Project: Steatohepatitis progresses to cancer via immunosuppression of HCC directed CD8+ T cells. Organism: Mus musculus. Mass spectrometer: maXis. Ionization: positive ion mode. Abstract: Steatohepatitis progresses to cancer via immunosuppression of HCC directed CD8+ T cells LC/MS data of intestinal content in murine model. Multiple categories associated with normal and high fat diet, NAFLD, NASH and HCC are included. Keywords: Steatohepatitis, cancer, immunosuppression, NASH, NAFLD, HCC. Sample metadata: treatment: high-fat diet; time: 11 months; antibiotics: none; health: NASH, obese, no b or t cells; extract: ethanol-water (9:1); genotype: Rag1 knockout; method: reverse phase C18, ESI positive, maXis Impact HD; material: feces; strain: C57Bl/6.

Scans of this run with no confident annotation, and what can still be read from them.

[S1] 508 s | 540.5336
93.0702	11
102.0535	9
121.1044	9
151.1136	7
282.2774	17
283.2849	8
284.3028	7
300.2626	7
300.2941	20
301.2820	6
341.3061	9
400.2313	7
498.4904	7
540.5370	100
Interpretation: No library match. No formula scored well. Precursor loses C3H6 to 498.4904. Fragments with one fitting formula: 102.0535 C4H8NO2+, 93.0702 C7H9+.

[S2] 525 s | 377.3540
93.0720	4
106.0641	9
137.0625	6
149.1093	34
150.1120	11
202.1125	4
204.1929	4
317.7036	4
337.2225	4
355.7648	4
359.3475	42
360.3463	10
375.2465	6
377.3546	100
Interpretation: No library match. No formula scored well.

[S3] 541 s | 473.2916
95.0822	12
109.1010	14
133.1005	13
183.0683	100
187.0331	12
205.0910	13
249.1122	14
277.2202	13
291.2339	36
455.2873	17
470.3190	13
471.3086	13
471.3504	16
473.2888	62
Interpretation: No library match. No formula scored well.

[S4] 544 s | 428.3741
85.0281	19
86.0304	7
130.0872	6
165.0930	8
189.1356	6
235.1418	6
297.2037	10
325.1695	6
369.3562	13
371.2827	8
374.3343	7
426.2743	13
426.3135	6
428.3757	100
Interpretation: Best ion formula, uncertain: C25H50NO4+.

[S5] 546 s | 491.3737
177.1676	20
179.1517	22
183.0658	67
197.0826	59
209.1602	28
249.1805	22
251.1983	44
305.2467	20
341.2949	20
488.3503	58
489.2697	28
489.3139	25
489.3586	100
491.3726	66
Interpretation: Best ion formula, uncertain: C30H51O5+.

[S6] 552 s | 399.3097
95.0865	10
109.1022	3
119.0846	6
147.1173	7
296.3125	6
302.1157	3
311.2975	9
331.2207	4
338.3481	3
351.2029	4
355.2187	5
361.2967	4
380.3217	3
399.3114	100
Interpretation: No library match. Candidate ion formulas, none certain: C23H43O5+, score 0.20. Fragments with one fitting formula: 147.1173 C11H15+, 109.1022 C8H13+, 95.0865 C7H11+.

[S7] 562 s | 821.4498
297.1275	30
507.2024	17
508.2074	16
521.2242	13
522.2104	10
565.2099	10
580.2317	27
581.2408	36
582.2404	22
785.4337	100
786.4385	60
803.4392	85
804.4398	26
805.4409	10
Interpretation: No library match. No formula scored well. Precursor loses H2O to 803.4392, 2 H2O to 785.4337.

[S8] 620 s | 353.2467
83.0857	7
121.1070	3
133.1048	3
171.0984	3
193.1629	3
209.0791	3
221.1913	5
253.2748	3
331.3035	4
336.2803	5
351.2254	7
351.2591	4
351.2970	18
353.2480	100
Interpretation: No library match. No formula scored well. Fragments with one fitting formula: 83.0857 C6H11+.

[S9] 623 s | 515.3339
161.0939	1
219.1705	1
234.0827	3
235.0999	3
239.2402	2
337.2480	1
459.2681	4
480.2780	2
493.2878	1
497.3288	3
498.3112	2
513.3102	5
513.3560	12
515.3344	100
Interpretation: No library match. No formula scored well. Precursor loses C4H8 to 459.2681.

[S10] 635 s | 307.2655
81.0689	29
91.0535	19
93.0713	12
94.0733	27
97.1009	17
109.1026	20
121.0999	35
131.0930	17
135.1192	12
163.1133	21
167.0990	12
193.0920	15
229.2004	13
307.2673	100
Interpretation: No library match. No formula scored well. Fragments with one fitting formula: 109.1026 C8H13+, 97.1009 C7H13+, 93.0713 C7H9+.

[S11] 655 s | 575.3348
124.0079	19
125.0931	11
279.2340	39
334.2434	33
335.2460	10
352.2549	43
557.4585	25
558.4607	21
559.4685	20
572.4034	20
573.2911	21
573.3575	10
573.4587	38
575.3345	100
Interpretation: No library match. No formula scored well.

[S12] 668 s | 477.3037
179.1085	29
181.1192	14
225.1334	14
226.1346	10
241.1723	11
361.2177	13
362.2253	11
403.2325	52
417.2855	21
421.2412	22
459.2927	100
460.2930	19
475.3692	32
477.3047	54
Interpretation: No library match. No formula scored well. Precursor loses H2O to 459.2927, C4H8 to 421.2412, C2H4O2 to 417.2855.

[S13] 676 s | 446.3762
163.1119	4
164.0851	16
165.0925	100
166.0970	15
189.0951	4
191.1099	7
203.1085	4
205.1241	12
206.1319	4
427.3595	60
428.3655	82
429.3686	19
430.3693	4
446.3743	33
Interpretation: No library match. Candidate ion formulas, none certain: C27H48N3O2+, score 0.28. Precursor loses H2O to 428.3655.

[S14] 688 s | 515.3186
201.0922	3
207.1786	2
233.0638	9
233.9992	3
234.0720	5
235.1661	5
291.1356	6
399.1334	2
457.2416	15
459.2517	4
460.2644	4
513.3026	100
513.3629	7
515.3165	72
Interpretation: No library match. No formula scored well.

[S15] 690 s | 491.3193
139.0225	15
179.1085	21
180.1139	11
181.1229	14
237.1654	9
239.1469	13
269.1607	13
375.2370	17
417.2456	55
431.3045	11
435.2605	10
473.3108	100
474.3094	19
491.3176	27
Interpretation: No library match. Candidate ion formulas, none certain: C25H47O9+, score 0.75. If right, neutral C25H46O9, [M+H]+. Under C25H47O9+: main product ions: 473.3108 C25H45O8+, 435.2605 C21H39O9+, 431.3045 C23H43O7+, 417.2456 C21H37O8+, 375.2370 C19H35O7+, 269.1607 C11H25O7+, 239.1469 C10H23O6+, 237.1654 C18H21+, 181.1229 C11H17O2+, 179.1085 C11H15O2+, 139.0225 C3H7O6+. Precursor loses H2O to 473.3108.
